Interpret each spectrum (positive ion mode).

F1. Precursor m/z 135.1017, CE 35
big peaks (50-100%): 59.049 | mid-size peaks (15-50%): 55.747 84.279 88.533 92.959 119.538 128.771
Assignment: Ion formula C6H15O3+; adduct and structure open. A better scan would help confirm this. Some main peaks are unassigned, so the spectrum may be mixed. RT 10.7 min.

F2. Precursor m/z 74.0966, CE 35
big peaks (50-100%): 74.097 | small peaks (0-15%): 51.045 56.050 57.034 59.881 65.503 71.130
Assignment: Ion formula probably C4H12N+. RT 10.7 min.

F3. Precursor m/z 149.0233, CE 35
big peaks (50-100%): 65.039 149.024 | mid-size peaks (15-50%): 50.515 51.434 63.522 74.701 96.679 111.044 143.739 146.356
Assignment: Ion formula C8H5O3+; adduct and structure open. A better scan would help confirm this. Some main peaks are unassigned, so the spectrum may be mixed. RT 10.7 min.

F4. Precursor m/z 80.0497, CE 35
big peaks (50-100%): 80.050 [C5H6N+ precursor] | small peaks (0-15%): 53.039 [C4H5+] 63.998
Assignment: Ion formula C5H6N+; adduct and structure open. Possibly formed in the source. Confidence 0.98. RT 10.7 min.

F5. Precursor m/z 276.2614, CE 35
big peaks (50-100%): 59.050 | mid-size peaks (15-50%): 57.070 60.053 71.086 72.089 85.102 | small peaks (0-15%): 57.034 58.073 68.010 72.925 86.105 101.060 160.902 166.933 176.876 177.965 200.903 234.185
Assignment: Likely formula C16H34O3 ([M+H]+, ion C16H35O3+). The selected precursor is its M+1 isotope peak. Confidence 0.92. RT 10.4 min.

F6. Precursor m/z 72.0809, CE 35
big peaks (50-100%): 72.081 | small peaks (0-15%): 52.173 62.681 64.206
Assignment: Ion formula probably C4H10N+. Another ion of the same compound would help confirm this. RT 10.4 min.

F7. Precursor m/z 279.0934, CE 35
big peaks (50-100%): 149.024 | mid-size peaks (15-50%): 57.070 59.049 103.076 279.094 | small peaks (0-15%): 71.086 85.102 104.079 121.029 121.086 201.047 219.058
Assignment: Ion formula probably C18H16OP+. Some main peaks are unassigned, so the spectrum may be mixed. The spectrum may be mixed. RT 10.5 min.

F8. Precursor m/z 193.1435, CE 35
big peaks (50-100%): 59.050 [C3H7O+] | small peaks (0-15%): 76.612 86.530 143.431 173.536
Assignment: Ion formula C9H21O4+; adduct and structure open. A better scan would help confirm this. Confidence 0.95. RT 10.5 min.
Possible structures for C9H20O4 [M+H]+ (probability): 0.30 2-[2-(2-hydroxypropoxy)propoxy]propan-1-ol, CC(O)COC(C)COC(C)CO; 0.10 3-[3-(3-hydroxypropoxy)propoxy]propan-1-ol, OCCCOCCCOCCCO; 0.03 CC(CO)OCCCOCCCO (in silico); 0.57 none of these

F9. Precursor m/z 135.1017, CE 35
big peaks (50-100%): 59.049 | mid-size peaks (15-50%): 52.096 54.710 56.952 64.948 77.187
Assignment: Likely formula C6H14O3 ([M+H]+, ion C6H15O3+). Some main peaks are unassigned, so the spectrum may be mixed. RT 10.5 min.

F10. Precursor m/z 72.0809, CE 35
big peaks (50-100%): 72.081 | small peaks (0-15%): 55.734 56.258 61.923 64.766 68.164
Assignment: Ion formula probably C4H10N+. Another ion of the same compound would help confirm this. RT 10.5 min.

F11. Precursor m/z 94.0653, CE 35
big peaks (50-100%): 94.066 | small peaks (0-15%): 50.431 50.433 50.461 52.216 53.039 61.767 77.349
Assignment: Ion formula C6H8N+; adduct and structure open. A better scan would help confirm this. RT 10.7 min.

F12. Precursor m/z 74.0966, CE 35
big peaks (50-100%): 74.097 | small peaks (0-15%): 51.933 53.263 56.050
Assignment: Ion formula C4H12N+; adduct and structure open. A better scan would help confirm this. RT 10.5 min.

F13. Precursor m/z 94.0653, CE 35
big peaks (50-100%): 94.066 [C6H8N+ precursor] | small peaks (0-15%): 67.054 [C5H7+] 78.034 [C5H4N+]
Assignment: Likely formula C6H7N ([M+H]+, ion C6H8N+). Class: Pyridines and derivatives. A better scan would help confirm this. Confidence 0.80. RT 10.6 min.
Possible structures for C6H7N [M+H]+ (probability): 0.39 2-Methylpyridine, Cc1ccccn1; 0.07 5-methyl-3-azabicyclo[3.1.0]hexa-1,2-diene, CC12CN=C=C1C2; 0.04 2,5-dimethyl-1-azabicyclo[2.1.0]penta-2,4-diene, Cc1cc2c(C)n1-2; 0.50 none of these

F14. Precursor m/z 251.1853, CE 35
big peaks (50-100%): 59.050 [C3H7O+] | mid-size peaks (15-50%): 57.034 [C3H5O+] 176.875 | small peaks (0-15%): 58.037 59.907 69.043 94.930 112.896 132.143 136.161 189.127 212.995
Assignment: Tentatively Tetrapropylene glycol, CC(O)COC(C)COC(C)COC(C)CO (C12H26O5, [M+H]+). A better scan would help confirm this. Confidence 0.51. RT 10.4 min.
Possible structures for C12H26O5 [M+H]+ (probability): 0.51 Tetrapropylene glycol, CC(O)COC(C)COC(C)COC(C)CO; 0.08 CC(O)COC(C)COCC(C)OCC(C)O; 0.04 CCC(O)OC(C)COCC(C)OC(O)CC; 0.37 none of these

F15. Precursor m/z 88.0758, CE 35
big peaks (50-100%): 88.076 [C4H10NO+ precursor] | mid-size peaks (15-50%): 60.045 [C2H6NO+] 70.065 [C4H8N+] | small peaks (0-15%): 51.024 61.933
Assignment: Likely formula C4H9NO ([M+H]+, ion C4H10NO+). Confidence 0.79. RT 10.6 min.
Possible structures for C4H9NO [M+H]+ (probability): 0.27 2-aminobut-3-en-2-ol, C=CC(C)(N)O; 0.09 1-ethylaziridin-2-ol, CCN1CC1O; 0.07 2-(1-Aziridinyl)ethanol, OCCN1CC1; 0.57 none of these

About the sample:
Species: Vibrio cholerae
MS platform: Thermo Fusion Orbitrap
Sample metadata: material: bacterial cells; genotype: wild type; method: hilic pos; strain: N16961 background; sample source: Bacterial origin
Dataset: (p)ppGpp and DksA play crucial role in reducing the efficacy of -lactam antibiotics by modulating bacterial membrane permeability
